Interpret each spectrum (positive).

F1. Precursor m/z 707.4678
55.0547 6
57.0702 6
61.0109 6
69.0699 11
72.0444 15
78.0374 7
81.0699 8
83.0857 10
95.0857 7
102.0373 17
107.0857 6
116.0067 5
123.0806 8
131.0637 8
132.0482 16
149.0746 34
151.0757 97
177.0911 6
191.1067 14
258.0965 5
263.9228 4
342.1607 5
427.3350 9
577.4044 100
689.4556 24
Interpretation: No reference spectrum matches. No formula scored well. Mass differences fit H2O to 689.4556. Fragments with one fitting formula: 107.0857 C8H11+, 95.0857 C7H11+, 83.0857 C6H11+, 81.0699 C6H9+, 72.0444 C3H6NO+, 69.0699 C5H9+, 57.0702 C4H9+, 55.0547 C4H7+. Retention 527 s.

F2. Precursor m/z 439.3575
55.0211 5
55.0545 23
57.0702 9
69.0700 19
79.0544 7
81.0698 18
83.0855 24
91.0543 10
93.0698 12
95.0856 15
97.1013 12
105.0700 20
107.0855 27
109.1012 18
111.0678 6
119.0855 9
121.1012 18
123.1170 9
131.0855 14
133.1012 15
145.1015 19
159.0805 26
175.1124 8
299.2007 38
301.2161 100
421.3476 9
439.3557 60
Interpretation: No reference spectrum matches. Tentative formulas, best first: C28H48NaO2+ (100% of fragment height). Fragments with one fitting formula: 145.1015 C11H13+, 133.1012 C10H13+, 131.0855 C10H11+, 123.1170 C9H15+, 121.1012 C9H13+, 119.0855 C9H11+, 109.1012 C8H13+, 107.0855 C8H11+, 105.0700 C8H9+, 97.1013 C7H13+, 95.0856 C7H11+, 93.0698 C7H9+, 91.0543 C7H7+, 83.0855 C6H11+, 81.0698 C6H9+, 79.0544 C6H7+, 69.0700 C5H9+, 57.0702 C4H9+, 55.0545 C4H7+. Retention 537 s.

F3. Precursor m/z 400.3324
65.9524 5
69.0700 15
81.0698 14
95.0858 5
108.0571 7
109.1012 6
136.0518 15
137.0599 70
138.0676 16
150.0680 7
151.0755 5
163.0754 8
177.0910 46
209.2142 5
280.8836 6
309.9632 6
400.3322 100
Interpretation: Ion formula probably C27H43O2+. What was isolated is the M+1 isotope of that ion. Retention 537 s.

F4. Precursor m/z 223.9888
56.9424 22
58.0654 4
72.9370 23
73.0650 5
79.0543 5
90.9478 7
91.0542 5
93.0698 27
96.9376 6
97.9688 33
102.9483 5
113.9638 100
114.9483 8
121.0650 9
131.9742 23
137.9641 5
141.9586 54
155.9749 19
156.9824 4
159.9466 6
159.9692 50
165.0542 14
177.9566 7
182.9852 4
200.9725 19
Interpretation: Likely inorganic or metal-containing ion. Retention 544 s.

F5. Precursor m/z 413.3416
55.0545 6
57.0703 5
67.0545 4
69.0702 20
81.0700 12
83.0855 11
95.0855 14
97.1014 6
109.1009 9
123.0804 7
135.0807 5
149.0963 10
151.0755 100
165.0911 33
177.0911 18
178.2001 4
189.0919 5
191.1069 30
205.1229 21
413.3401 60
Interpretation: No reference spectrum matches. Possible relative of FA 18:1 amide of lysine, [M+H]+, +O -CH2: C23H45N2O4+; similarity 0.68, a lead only. Tentative formulas, best first: C28H45O2+ (94% of fragment height); C23H45N2O4+ (94% of fragment height). Fragments with one fitting formula: 109.1009 C8H13+, 97.1014 C7H13+, 95.0855 C7H11+, 83.0855 C6H11+, 81.0700 C6H9+, 69.0702 C5H9+, 55.0545 C4H7+. Retention 548 s.

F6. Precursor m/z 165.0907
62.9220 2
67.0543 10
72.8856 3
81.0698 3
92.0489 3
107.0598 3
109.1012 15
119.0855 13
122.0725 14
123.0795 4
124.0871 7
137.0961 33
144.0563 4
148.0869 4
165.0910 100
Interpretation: Ion C10H13O2+, likely [M+H]+ of C10H12O2; structure open. Retention 563 s.
Peak formulas, by exact mass: 165.0910 = precursor | 137.0961 = C9H13O+ (loss of CO) | 122.0725 = C8H10O+• | 119.0855 = C9H11+ (loss of CH2O2) | 109.1012 = C8H13+ (loss of C2O2) | 81.0698 = C6H9+ (loss of C4H4O2) | 67.0543 = C5H7+ (loss of C5H6O2)
Structure candidates for C10H12O2 [M+H]+, most likely first: Duroquinone, CC1=C(C)C(=O)C(C)=C(C)C1=O: 36% | other: 64%

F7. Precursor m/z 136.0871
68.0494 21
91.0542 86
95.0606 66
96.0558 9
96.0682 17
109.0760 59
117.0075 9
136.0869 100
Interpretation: Ion formula C7H10N3+; adduct and structure open. Retention 601 s.
Peak formulas, by exact mass: 136.0869 = precursor | 109.0760 = C6H9N2+ (loss of HCN) | 96.0558 = C4H6N3+ (loss of C3H4) | 95.0606 = C5H7N2+ (loss of C2H3N) | 68.0494 = C4H6N+ (loss of C3H4N2)

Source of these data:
Species: Mus musculus
MS platform: Q Exactive
Dataset: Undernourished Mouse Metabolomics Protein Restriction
